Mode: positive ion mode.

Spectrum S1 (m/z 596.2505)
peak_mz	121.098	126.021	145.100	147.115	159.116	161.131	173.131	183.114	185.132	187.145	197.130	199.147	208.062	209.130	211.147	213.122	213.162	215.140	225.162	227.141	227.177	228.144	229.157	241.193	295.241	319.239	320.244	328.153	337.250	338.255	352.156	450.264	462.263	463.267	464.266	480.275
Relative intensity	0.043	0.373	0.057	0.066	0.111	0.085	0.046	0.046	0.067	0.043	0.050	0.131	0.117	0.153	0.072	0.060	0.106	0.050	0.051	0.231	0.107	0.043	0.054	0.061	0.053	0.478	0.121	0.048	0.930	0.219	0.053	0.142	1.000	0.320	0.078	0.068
annotation	-	C2H8NO3S+	C11H13+	C11H15+	C12H15+	C12H17+	C13H17+	C14H15+	C14H17+	C14H19+	C15H17+	C15H19+	C7H14NO4S+	C16H17+	C16H19+	-	C16H21+	C15H19O+	C17H21+	C16H19O+	C17H23+	-	C16H21O+	C18H25+	-	-	-	C16H26NO4S+	-	-	-	-	-	-	-	-
Call: Tentatively 3-Sulfocholyltaurine, CC(CCC(=O)NCCS(=O)(=O)O)C1CCC2C3C(O)CC4CC(OS(=O)(=O)O)CCC4(C)C3CC(O)C12C or a related isomer (C26H45NO10S2, [M+H]+). RT 3.6 min.
Chance of each structure for C26H45NO10S2 [M+H]+: 3-Sulfocholyltaurine, CC(CCC(=O)NCCS(=O)(=O)O)C1CCC2C3C(O)CC4CC(OS(=O)(=O)O)CCC4(C)C3CC(O)C12C: 0.40 | CC(CCC(=O)NCCS(=O)(=O)O)C1CCC2C3C(OS(=O)(=O)O)CC4CC(O)CCC4(C)C3CC(O)C12C: 0.13 | CC(CCC(=O)NCCS(=O)(=O)O)C1CCC2C3C(OS(=O)(=O)O)C(O)C4CC(O)CCC4(C)C3CCC12C: 0.06 | something else: 0.41

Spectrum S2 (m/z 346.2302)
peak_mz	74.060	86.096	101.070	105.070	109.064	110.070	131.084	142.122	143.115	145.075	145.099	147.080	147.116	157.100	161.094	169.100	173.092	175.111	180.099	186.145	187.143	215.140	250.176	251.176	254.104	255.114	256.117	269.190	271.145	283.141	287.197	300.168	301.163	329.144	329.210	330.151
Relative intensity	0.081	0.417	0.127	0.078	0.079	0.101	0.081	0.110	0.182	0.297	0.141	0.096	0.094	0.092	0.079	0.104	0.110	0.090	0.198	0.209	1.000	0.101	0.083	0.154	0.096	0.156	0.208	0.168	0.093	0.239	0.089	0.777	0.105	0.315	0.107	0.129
annotation	C3H8NO+	C5H12N+	C4H9N2O+	C8H9+	C7H9O+	C5H8N3+	C10H11+	C8H16NO+	C7H15N2O+	C9H9N2+	C11H13+	-	C11H15+	C12H13+	C11H13O+	C13H13+	C7H13N2O3+	C12H15O+	C10H14NO2+	-	C9H19N2O2+	-	-	C14H23N2O2+ (loss of C2H9NO3)	-	-	-	-	-	-	C14H27N2O4+ (loss of C2H5NO)	-	-	-	-	-
Call: C16H32N3O5+; most likely C16H31N3O5 as [M+H]+. No structure assigned. This scan alone may not settle the call. RT 3.7 min.
Chance of each structure for C16H31N3O5 [M+H]+: Thr-Ile-Leu, CCC(C)C(NC(=O)C(N)C(C)O)C(=O)NC(CC(C)C)C(=O)O: 0.08 | Thr-Ile-Ile, CCC(C)C(NC(=O)C(NC(=O)C(N)C(C)O)C(C)CC)C(=O)O: 0.06 | Thr-Leu-Ile, CCC(C)C(NC(=O)C(CC(C)C)NC(=O)C(N)C(C)O)C(=O)O: 0.04 | Thr-Leu-Leu, CC(C)CC(NC(=O)C(CC(C)C)NC(=O)C(N)C(C)O)C(=O)O: 0.04 | something else: 0.78

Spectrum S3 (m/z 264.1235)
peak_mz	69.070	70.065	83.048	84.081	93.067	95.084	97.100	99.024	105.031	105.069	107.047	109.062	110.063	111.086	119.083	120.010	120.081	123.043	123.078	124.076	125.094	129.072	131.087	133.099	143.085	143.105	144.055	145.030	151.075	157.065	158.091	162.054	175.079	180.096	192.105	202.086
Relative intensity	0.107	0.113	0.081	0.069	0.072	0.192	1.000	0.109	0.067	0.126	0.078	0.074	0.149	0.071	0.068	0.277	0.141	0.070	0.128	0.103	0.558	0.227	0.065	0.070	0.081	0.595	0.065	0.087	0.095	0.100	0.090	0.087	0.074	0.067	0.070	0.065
annotation	C5H9+	C4H8N+	C5H7O+	C5H10N+	C7H9+	C7H11+	C7H13+	-	C7H5O+	C8H9+	C7H7O+	C7H9O+	-	-	C9H11+	-	C8H10N+	C7H7O2+	-	C7H10NO+	C8H13O+	-	-	C10H13+	C11H11+	C8H15O2+	-	-	C9H11O2+	C11H9O+	-	C9H8NO2+	-	-	-	C12H12NO2+ (loss of C2H6O2)
Call: Tentative composition C14H18NO4+. RT 3.7 min.

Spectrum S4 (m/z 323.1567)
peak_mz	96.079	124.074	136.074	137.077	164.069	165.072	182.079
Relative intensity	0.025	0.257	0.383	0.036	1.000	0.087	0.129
annotation	-	C7H10NO+	C8H10NO+	-	C9H10NO2+	-	C9H12NO3+
Call: Tentative composition C16H23N2O5+. RT 3.8 min.

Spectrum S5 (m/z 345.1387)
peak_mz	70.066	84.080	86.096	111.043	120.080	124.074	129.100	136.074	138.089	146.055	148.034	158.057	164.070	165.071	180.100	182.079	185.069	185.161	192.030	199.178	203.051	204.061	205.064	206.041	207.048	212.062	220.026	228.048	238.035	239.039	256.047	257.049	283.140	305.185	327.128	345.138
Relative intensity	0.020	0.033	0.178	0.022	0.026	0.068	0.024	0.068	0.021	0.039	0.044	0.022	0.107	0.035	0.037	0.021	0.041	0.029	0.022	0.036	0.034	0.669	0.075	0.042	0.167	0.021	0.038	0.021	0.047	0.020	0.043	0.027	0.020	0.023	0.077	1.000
annotation	-	C5H10N+	C5H12N+	-	-	-	-	-	-	-	C6H7NNaO2+	-	C9H10NO2+	-	C10H14NO2+	-	-	-	-	-	-	C9H11NNaO3+	-	C8H9NNaO4+	-	-	-	-	-	-	-	C11H10N2NaO4+ (loss of C5H12O)	-	-	C16H20N2NaO4+ (loss of H2O)	C16H22N2NaO5+ precursor
Call: Tentative composition C16H22N2NaO5+. This ion alone may not settle the call. RT 3.8 min.

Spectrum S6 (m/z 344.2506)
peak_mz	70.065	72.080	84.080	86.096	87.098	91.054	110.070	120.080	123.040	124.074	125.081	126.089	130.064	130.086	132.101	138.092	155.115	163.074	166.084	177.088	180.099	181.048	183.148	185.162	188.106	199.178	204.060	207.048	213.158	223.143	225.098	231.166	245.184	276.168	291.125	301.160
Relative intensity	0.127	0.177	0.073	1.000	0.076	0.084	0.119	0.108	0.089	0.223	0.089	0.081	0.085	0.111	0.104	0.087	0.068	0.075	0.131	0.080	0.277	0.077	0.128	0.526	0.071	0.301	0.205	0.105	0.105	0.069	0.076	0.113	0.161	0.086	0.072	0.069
annotation	C4H8N+	C4H10N+	C5H10N+	C5H12N+	-	C7H7+	C5H8N3+	C8H10N+	C2H7N2O4+	C7H10NO+	-	C7H12NO+	C9H8N+	C6H12NO2+	C6H14NO2+	C8H12NO+	C8H15N2O+	C10H11O2+	C9H12NO2+	-	C10H14NO2+	C9H9O4+	C10H19N2O+	C10H21N2O+	C12H14NO+	C11H23N2O+	-	-	C11H21N2O2+	-	-	C11H23N2O3+	C12H25N2O3+ (loss of C5H9NO)	-	-	-
Call: Tentative composition C17H34N3O4+. This scan alone may not settle the call. RT 3.8 min.
Chance of each structure for C17H33N3O4 [M+H]+: Leu-Val-Ile, CCC(C)C(NC(=O)C(NC(=O)C(N)CC(C)C)C(C)C)C(=O)O: 0.11 | Ile-Val-Leu, CCC(C)C(N)C(=O)NC(C(=O)NC(CC(C)C)C(=O)O)C(C)C: 0.04 | Leu-Val-Leu, CC(C)CC(N)C(=O)NC(C(=O)NC(CC(C)C)C(=O)O)C(C)C: 0.04 | something else: 0.81

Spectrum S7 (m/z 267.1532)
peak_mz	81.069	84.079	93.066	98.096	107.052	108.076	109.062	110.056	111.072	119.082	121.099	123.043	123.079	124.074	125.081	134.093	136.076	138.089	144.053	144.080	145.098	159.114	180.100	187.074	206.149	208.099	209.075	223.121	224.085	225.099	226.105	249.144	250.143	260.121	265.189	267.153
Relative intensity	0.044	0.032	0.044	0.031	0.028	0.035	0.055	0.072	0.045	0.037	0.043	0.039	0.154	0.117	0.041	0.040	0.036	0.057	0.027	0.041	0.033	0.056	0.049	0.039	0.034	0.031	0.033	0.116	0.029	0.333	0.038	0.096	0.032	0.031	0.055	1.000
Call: Tentative composition C13H24NaO4+. This scan alone may not settle the call. RT 3.9 min.

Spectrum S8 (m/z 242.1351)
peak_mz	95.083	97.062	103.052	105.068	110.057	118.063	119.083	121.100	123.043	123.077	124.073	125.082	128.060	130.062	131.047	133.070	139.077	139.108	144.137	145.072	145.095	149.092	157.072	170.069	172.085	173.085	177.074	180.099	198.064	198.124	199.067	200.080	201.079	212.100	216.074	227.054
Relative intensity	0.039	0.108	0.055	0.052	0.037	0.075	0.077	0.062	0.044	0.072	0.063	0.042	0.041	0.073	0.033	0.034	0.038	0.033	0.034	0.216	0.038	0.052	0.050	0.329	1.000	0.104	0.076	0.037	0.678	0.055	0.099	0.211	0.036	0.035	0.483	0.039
annotation	-	-	-	-	-	-	-	C9H13+	C7H7O2+	-	-	-	-	-	-	-	-	-	-	-	-	C8H14NaO+ (loss of C2H7NO3)	-	-	-	-	-	-	-	-	-	-	-	-	-	-
Call: Tentative composition C10H21NNaO4+. This spectrum alone may not be enough to confirm it. RT 4.0 min.

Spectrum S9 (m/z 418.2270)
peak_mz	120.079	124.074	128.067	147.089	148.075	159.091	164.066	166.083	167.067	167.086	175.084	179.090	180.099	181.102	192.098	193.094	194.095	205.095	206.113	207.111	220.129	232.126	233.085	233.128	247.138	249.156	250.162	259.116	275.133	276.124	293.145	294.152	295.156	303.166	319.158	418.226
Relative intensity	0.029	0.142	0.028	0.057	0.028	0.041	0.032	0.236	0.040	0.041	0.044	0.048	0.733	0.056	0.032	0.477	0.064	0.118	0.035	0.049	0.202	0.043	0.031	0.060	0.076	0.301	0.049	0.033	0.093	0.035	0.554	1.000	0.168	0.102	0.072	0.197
annotation	-	C7H10NO+	-	C9H11N2+	-	C10H11N2+	-	-	-	-	C10H11N2O+	C7H15O5+	-	-	-	C10H13N2O2+	-	C11H13N2O2+	-	C11H15N2O2+	-	C9H18N3O4+	-	C13H17N2O2+	-	-	C11H24NO5+	-	-	-	C15H21N2O4+	-	-	C17H23N2O3+	-	C22H32N3O5+ precursor
Call: Tentative composition C22H32N3O5+. RT 4.2 min.

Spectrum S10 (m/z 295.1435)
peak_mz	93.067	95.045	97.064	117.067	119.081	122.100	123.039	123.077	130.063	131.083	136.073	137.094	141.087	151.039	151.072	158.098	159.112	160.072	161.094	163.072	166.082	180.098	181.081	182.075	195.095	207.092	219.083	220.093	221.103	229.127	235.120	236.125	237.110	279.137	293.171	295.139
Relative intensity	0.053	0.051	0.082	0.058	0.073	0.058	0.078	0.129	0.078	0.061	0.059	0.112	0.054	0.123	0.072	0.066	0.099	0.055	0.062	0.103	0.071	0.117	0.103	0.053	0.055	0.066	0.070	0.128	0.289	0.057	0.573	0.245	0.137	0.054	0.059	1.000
annotation	C7H9+	-	C6H9O+	C9H9+	C4H11N2O2+	-	-	-	C9H8N+	C10H11+	C8H10NO+	C9H13O+	-	-	-	-	-	-	C11H13O+	C10H11O2+	-	-	-	-	-	C14H11N2+ (loss of C4H8O2)	-	-	-	-	C16H15N2+ (loss of C2H4O2)	-	-	-	-	C18H19N2O2+ precursor
Call: Tentative composition C18H19N2O2+. RT 4.2 min.
Chance of each structure for C18H18N2O2 [M+H]+: COC(=O)Cc1c(-c2ccc(C)cc2)nc2ccc(C)cn12: 0.15 | something else: 0.85

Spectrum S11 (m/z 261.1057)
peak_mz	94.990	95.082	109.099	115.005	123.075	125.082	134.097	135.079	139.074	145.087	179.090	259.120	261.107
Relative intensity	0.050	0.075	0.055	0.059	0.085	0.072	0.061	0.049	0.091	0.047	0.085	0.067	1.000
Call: Tentative composition C13H18NaO4+. This ion alone may not settle the call. RT 4.9 min.

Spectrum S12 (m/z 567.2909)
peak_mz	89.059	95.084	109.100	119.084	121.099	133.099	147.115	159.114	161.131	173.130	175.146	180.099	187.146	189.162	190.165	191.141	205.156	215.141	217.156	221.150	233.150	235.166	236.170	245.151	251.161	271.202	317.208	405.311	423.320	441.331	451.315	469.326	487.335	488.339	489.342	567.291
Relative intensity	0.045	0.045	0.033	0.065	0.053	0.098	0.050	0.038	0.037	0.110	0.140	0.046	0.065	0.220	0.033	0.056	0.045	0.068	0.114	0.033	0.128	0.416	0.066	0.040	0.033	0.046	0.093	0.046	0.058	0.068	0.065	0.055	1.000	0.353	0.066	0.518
annotation	-	-	-	-	-	-	-	-	-	-	-	-	-	-	-	-	-	-	-	-	-	-	-	-	-	-	-	-	-	C27H46NaO3+	C25H48NaO3S+	C28H46NaO4+ (loss of H2O4S)	C28H48NaO5+ (loss of SO3)	-	-	C28H48NaO8S+ precursor
Call: Tentative composition C28H48NaO8S+. This scan alone may not settle the call. RT 5.0 min.

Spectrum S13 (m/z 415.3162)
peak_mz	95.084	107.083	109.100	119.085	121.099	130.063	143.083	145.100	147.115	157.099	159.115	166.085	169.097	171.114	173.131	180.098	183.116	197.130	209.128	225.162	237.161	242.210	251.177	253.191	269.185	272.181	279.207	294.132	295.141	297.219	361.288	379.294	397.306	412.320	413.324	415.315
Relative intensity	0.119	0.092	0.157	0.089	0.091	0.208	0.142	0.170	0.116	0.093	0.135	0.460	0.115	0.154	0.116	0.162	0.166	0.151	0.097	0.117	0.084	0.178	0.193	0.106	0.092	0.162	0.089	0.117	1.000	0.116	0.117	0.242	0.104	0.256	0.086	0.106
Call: Tentative composition C27H43O3+. This scan alone may not settle the call. Some main peaks are unassigned, so the spectrum may be mixed. RT 5.2 min.

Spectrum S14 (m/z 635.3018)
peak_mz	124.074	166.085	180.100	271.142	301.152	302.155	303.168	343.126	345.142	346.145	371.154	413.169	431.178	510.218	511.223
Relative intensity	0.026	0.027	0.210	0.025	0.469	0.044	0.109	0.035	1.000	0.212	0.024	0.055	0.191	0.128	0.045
annotation	-	-	C10H14NO2+	-	-	-	C17H23N2O3+	-	-	-	-	-	-	-	-
Call: C34H43N4O8+; most likely C34H42N4O8 as [M+H]+. No structure assigned. RT 5.2 min.

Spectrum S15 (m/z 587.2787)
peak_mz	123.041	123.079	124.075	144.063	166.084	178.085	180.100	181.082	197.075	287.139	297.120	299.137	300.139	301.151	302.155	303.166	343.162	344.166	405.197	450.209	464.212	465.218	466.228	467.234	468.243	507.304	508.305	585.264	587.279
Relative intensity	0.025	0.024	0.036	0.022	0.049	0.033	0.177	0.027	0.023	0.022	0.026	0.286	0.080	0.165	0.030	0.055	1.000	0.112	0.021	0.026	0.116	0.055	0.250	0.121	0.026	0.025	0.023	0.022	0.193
annotation	-	-	-	-	C9H12NO2+	-	C10H14NO2+	-	-	-	-	C17H19N2O3+	-	-	-	-	-	-	-	-	C26H30N3O5+	-	C26H32N3O5+	-	-	-	-	-	C33H39N4O6+ precursor
Call: Tentative composition C33H39N4O6+. RT 5.3 min.
Chance of each structure for C33H38N4O6 [M+H]+: C=CC1=C(C)C(Cc2[nH]c(C=c3[nH]c(=CC4=NC(=O)C(C)C4=CC)c(C)c3CCC(=O)O)c(CCC(=O)O)c2C)NC1=O: 0.30 | something else: 0.70

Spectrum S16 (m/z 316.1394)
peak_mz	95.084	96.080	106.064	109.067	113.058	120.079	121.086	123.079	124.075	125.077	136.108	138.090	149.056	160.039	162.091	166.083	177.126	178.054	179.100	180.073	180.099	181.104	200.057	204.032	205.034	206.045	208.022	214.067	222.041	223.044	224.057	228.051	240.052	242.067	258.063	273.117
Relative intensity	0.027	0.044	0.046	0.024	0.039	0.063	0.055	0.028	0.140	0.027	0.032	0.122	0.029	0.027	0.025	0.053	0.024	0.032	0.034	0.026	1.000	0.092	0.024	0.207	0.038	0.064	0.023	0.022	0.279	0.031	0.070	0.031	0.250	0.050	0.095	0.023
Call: Reads as calcium adduct ion (CaC13H26NO5+). RT 5.4 min.

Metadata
Species: Homo sapiens
Acquired on: maXis
Method: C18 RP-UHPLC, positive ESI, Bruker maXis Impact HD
Material: feces (swab extract)
Extract: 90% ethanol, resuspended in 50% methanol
Project: feeding study
Keywords: human, fecal, swab wash test
